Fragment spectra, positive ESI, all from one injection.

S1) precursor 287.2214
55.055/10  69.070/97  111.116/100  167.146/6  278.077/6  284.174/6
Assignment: Small ions: 111.116 C8H15+, 69.070 C5H9+, 55.055 C4H7+. It comes off at 716 s.

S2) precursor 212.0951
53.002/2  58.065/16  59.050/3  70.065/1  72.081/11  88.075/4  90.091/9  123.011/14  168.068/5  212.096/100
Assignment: Small ions: 90.091 C4H12NO+, 88.075 C4H10NO+, 72.081 C4H10N+, 59.050 C3H7O+, 58.065 C3H8N+. It comes off at 720 s.

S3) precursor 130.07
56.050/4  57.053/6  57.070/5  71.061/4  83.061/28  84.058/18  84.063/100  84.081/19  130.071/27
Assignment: Small ions: 84.081 C5H10N+. It comes off at 721 s.

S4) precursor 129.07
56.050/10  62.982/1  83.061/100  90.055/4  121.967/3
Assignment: Unassigned. It comes off at 722 s.

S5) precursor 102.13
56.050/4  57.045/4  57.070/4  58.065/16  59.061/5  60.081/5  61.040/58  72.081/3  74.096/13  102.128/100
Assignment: Small ions: 58.065 C3H8N+. It comes off at 724 s.

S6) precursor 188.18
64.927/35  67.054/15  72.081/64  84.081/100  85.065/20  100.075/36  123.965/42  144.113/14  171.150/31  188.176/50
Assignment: Unassigned. It comes off at 724 s.

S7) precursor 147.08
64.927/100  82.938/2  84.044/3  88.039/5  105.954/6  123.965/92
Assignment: Reads as inorganic or metal-containing ion. Confidence 0.80. It comes off at 726 s.

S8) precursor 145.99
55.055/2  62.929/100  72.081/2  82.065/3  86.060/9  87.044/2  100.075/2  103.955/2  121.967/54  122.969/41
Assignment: Reads as inorganic or metal-containing ion. Confidence 0.80. It comes off at 727 s.

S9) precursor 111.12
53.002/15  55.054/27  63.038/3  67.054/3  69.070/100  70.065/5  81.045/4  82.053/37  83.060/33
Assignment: No annotation. It comes off at 728 s.

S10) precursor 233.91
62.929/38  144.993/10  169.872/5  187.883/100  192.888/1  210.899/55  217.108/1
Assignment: Reads as inorganic or metal-containing ion. Confidence 0.80. It comes off at 729 s.

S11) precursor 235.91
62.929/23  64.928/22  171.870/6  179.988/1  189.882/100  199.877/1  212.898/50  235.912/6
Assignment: Reads as inorganic or metal-containing ion. Confidence 0.80. It comes off at 731 s.

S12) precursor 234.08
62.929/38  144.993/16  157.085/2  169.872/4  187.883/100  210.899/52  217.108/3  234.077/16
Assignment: Reads as inorganic or metal-containing ion. Confidence 0.80. It comes off at 733 s.

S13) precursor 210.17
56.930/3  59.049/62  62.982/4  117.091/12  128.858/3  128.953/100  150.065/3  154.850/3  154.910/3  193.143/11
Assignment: Unassigned. It comes off at 734 s.

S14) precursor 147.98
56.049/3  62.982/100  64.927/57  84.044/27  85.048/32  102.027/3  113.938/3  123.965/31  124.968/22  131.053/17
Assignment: Reads as inorganic or metal-containing ion. This scan alone may not settle the call. Confidence 0.78. It comes off at 734 s.

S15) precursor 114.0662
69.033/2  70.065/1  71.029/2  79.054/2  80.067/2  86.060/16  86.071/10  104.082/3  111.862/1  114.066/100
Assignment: Small ions: 86.071 C3H8N3+, 86.060 C4H8NO+, 70.065 C4H8N+, 69.033 C4H5O+. It comes off at 735 s.

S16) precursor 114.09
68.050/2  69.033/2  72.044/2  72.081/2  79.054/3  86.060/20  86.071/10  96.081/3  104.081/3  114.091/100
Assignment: Small ions: 96.081 C6H10N+, 86.071 C3H8N3+, 86.060 C4H8NO+, 72.044 C3H6NO+, 69.033 C4H5O+. It comes off at 737 s.

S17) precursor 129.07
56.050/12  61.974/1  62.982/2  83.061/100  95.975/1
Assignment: No annotation. It comes off at 737 s.

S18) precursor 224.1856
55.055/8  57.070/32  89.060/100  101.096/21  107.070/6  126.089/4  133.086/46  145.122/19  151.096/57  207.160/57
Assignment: Small ions: 107.070 C4H11O3+. It comes off at 738 s.

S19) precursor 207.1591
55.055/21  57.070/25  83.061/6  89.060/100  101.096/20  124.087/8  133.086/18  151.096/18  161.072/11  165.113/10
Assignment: Small ions: 165.113 C8H13N4+, 133.086 C6H13O3+, 101.096 C6H13O+, 89.060 C4H9O2+, 57.070 C4H9+. It comes off at 740 s.

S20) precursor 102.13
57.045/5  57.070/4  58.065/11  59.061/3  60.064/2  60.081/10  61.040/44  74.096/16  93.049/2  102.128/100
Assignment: Not annotated. It comes off at 740 s.

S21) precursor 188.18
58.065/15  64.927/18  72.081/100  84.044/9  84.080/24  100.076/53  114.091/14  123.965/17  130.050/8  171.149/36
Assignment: No confident match or formula. It comes off at 740 s.

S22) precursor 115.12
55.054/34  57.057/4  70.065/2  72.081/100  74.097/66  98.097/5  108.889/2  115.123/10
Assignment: No annotation. It comes off at 742 s.

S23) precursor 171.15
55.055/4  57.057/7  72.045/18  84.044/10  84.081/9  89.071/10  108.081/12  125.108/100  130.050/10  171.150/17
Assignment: Small ions: 125.108 C7H13N2+, 89.071 C3H9N2O+, 84.081 C5H10N+, 84.044 C4H6NO+, 72.045 C3H6NO+. It comes off at 746 s.

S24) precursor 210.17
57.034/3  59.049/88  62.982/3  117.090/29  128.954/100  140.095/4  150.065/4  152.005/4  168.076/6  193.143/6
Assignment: No confident match or formula. It comes off at 750 s.

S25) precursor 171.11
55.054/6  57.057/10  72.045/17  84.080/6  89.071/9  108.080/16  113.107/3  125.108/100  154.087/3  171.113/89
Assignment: Small ions: 89.071 C3H9N2O+. It comes off at 751 s.

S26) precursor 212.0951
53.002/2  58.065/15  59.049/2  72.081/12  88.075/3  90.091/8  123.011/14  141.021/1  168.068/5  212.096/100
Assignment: Small ions: 90.091 C4H12NO+, 88.075 C4H10NO+, 72.081 C4H10N+, 59.049 C3H7O+, 58.065 C3H8N+. It comes off at 751 s.

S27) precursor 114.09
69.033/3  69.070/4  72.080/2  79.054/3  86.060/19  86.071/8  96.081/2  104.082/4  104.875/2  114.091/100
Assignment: Small ions: 86.071 C3H8N3+, 86.060 C4H8NO+, 72.080 C4H10N+, 69.070 C5H9+, 69.033 C4H5O+. It comes off at 752 s.

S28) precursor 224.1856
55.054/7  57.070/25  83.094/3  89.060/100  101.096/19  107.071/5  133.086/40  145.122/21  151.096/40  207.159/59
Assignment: Small ions: 107.071 C4H11O3+. It comes off at 754 s.

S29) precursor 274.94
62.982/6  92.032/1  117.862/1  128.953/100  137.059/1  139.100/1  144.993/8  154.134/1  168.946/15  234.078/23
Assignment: Reads as inorganic or metal-containing ion. Confidence 0.80. It comes off at 754 s.

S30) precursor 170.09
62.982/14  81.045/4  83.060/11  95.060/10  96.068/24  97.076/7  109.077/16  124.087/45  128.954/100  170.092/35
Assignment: Unassigned. It comes off at 756 s.

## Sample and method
Source: Homo sapiens
Mass spectrometer: Q Exactive
Preparation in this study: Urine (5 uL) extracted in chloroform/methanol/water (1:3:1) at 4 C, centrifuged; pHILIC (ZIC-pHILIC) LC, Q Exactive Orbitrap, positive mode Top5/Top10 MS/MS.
Sample: smoking: NonSmoker; material: urine; method: pHILIC, Q Exactive, positive mode MS/MS; clinical group: resistant hypertension patients; extract: chloroform/methanol/water (1:3:1)
Title: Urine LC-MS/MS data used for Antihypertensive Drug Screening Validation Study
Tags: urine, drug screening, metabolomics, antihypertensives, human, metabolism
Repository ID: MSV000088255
